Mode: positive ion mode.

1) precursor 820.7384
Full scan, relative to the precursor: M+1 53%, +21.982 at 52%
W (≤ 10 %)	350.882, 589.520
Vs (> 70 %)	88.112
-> Ion formula probably C51H98NO6+. (p = 0.70). It comes off at 1191 s. Energy setting: 30.

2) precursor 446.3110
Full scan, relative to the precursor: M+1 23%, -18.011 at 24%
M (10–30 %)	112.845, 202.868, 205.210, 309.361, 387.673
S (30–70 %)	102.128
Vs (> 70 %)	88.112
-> Ranked ion formulas (unconfirmed): C23H44NO7+ (50% of fragment height). Under C23H44NO7+: fragment formulas: 102.128 C6H16N+, 88.112 C5H14N+. It comes off at 1191 s. Energy setting: 30.

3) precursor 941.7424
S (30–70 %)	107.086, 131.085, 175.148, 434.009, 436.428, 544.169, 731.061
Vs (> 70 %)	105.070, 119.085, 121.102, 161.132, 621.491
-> Ion formula probably C61H98NO6+. The spectrum may be mixed. It comes off at 1191 s. Energy setting: 30.

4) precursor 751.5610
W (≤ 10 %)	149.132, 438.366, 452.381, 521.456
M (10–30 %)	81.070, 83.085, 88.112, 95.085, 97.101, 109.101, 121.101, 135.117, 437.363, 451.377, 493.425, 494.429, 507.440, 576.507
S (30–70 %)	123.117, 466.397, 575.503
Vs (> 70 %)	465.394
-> Low-mass fragments fit 149.132 C11H17+, 135.117 C10H15+, 123.117 C9H15+, 121.101 C9H13+, 109.101 C8H13+, 97.101 C7H13+, 95.085 C7H11+, 88.112 C5H14N+, 83.085 C6H11+, 81.070 C6H9+. The spectrum may be mixed. It comes off at 1191 s. Energy setting: 30.

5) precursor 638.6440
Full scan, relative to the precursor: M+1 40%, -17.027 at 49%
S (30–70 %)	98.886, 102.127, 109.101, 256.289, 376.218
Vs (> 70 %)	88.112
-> Likely the lipid Cer 41:0;O2 (C41H83NO3, [M+H]+). A better scan would help confirm this. (p = 0.80). It comes off at 1191 s. Energy setting: 30.
Annotated peaks: m/z 109.101 C8H13+; m/z 102.127 C6H16N+; m/z 88.112 C5H14N+

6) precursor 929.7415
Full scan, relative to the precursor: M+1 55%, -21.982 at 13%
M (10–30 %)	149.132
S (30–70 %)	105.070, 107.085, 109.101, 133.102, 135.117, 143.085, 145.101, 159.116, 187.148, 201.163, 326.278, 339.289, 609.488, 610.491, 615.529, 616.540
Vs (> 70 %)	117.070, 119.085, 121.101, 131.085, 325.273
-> Ion formula probably C60H98NO6+. It comes off at 1192 s. Energy setting: 30.

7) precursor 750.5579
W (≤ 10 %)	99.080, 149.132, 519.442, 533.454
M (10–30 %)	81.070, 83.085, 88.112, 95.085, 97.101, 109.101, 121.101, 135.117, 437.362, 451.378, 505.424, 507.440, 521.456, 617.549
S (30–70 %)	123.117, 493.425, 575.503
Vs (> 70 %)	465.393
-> Ranked ion formulas (unconfirmed): C47H77NO4P+ (100% of fragment height). Low-mass fragments fit 149.132 C11H17+, 135.117 C10H15+, 123.117 C9H15+, 121.101 C9H13+, 109.101 C8H13+, 99.080 C6H11O+, 97.101 C7H13+, 95.085 C7H11+, 88.112 C5H14N+, 83.085 C6H11+, 81.070 C6H9+. The spectrum may be mixed. It comes off at 1192 s. Energy setting: 30.

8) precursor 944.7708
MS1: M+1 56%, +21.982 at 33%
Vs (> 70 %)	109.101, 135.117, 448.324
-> Ion formula probably C61H102NO6+. A better scan would help confirm this. (p = 0.74). It comes off at 1192 s. Energy setting: 30.
Annotated peaks: m/z 135.117 C10H15+; m/z 109.101 C8H13+

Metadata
Acquired on: Thermo Orbitrap ID-X Tribrid
Study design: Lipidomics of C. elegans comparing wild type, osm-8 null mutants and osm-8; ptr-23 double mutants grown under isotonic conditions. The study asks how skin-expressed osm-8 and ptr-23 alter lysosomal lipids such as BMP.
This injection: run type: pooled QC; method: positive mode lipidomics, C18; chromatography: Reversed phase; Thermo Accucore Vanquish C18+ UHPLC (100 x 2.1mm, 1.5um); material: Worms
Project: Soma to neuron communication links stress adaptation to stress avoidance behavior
